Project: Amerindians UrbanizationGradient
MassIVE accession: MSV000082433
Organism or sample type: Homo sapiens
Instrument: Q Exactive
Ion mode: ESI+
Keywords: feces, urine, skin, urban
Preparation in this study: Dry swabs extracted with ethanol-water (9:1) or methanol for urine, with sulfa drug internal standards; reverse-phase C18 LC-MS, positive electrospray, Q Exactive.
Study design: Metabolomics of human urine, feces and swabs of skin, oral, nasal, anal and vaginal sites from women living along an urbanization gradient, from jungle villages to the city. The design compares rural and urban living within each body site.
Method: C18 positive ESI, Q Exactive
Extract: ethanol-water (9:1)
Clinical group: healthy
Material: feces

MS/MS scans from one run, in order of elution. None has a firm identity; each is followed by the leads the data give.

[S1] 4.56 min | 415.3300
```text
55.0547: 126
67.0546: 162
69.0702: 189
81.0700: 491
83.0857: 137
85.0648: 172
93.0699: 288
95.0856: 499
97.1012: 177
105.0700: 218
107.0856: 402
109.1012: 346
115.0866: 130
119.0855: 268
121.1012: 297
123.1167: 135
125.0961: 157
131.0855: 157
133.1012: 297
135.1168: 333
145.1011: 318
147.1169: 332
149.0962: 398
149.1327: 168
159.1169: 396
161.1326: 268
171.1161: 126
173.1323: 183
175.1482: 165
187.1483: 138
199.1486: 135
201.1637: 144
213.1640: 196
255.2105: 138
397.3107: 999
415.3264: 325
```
By mass alone: 173.1323 C13H17+, 161.1326 C12H17+, 159.1169 C12H15+, 149.1327 C11H17+, 147.1169 C11H15+, 145.1011 C11H13+, 131.0855 C10H11+, 123.1167 C9H15+, 119.0855 C9H11+, 115.0866 C5H11N2O+, 109.1012 C8H13+, 107.0856 C8H11+, 105.0700 C8H9+, 97.1012 C7H13+, 95.0856 C7H11+, 93.0699 C7H9+, 83.0857 C6H11+, 81.0700 C6H9+, 69.0702 C5H9+, 67.0546 C5H7+, 55.0547 C4H7+.

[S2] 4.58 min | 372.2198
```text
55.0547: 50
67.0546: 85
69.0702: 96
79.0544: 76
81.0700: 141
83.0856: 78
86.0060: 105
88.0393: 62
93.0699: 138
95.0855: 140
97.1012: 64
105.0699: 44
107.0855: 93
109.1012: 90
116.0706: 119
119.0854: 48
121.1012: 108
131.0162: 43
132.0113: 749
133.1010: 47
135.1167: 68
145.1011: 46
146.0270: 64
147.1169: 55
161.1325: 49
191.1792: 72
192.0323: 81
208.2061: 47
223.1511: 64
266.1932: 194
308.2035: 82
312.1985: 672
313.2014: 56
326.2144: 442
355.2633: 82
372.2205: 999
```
C19H34NO4S+; most likely C19H33NO4S as [M+H]+. No structure assigned. (p = 0.88).
Fragment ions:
m/z 372.2205 C19H34NO4S+ (precursor)
m/z 326.2144 C18H32NO2S+ (loss of CH2O2)
m/z 312.1985 C17H30NO2S+ (loss of C2H4O2)
m/z 308.2035 C18H30NOS+ (loss of CH2O2 + H2O)
m/z 266.1932 C16H28NS+
m/z 223.1511 C14H23S+
m/z 208.2061 C14H26N+
m/z 192.0323 C6H10NO4S+
m/z 191.1792 C14H23+
m/z 161.1325 C12H17+
m/z 147.1169 C11H15+
m/z 146.0270 C5H8NO2S+
m/z 145.1011 C11H13+
m/z 132.0113 C4H6NO2S+
m/z 131.0162 C5H7O2S+
m/z 119.0854 C9H11+
m/z 116.0706 C5H10NO2+
m/z 109.1012 C8H13+
m/z 107.0855 C8H11+
m/z 105.0699 C8H9+
m/z 97.1012 C7H13+
m/z 95.0855 C7H11+
m/z 93.0699 C7H9+
m/z 88.0393 C3H6NO2+
m/z 86.0060 C3H4NS+
m/z 83.0856 C6H11+
m/z 81.0700 C6H9+
m/z 79.0544 C6H7+
m/z 69.0702 C5H9+
m/z 67.0546 C5H7+
m/z 55.0547 C4H7+

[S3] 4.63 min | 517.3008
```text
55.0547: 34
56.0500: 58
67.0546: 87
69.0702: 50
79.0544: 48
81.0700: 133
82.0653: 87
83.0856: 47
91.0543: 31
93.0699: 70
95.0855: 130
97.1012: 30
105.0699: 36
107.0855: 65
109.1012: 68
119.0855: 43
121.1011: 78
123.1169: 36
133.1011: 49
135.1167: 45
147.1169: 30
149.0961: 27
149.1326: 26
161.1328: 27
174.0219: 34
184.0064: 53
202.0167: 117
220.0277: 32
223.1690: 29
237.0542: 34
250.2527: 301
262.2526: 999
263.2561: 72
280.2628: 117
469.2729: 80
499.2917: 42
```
Best ion formula, uncertain: C26H45O10+. This ion alone may not settle the call. Some main peaks are unassigned, so the spectrum may be mixed.
